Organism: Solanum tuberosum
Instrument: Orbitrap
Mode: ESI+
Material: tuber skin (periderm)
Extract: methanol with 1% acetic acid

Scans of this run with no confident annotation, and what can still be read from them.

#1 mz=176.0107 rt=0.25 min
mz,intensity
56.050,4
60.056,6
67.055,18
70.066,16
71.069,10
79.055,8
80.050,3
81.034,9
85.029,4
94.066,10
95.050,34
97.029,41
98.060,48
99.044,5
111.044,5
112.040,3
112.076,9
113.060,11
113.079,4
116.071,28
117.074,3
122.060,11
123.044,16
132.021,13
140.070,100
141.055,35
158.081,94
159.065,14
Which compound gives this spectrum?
Mass differences fit CO2 to 132.021. Fragments with one fitting formula: 99.044 C5H7O2+, 97.029 C5H5O2+, 95.050 C6H7O+, 81.034 C5H5O+, 67.055 C5H7+. No formula scored well. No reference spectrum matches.

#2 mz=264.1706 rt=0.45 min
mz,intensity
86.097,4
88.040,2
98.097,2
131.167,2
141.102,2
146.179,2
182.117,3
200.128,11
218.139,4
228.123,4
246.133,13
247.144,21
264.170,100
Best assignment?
Best ion formula, uncertain: C14H22N3O2+.

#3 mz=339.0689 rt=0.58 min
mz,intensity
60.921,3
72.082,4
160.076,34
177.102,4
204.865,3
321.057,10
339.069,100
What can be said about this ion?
The ion is C13H16NaO9+. This scan alone may not settle the call.

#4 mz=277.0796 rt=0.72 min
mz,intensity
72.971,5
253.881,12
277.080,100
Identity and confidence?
Best ion formula, uncertain: C11H14N2NaO5+. This ion alone may not settle the call.

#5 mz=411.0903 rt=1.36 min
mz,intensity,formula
78.937,6,
86.020,6,
115.037,10,C3H8NaO3+
128.144,6,
291.069,100,C9H16NaO9+ (loss of C7H4O2)
396.371,6,
403.498,7,
411.090,73,C16H20NaO11+ (precursor)
What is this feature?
Ion C16H20NaO11+, likely [M+Na]+ of C16H20O11; structure open. Likely class: Organooxygen compounds. This ion alone may not settle the call.

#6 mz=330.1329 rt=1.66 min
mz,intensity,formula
78.964,6,
117.034,7,C8H5O+
121.065,100,C8H9O+
138.091,8,C8H12NO+ (loss of C10H8O4)
145.029,39,C9H5O2+ (loss of C9H15NO3)
151.039,43,C8H7O3+ (loss of C10H13NO2)
164.070,37,C9H10NO2+ (loss of C9H10O3)
177.054,91,C10H9O3+ (loss of C8H11NO2)
189.848,7,
312.122,9,C18H18NO4+ (loss of H2O)
330.132,33,C18H20NO5+ (precursor)
Annotation?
Ion C18H20NO5+, likely [M+H]+ of C18H19NO5; structure open.
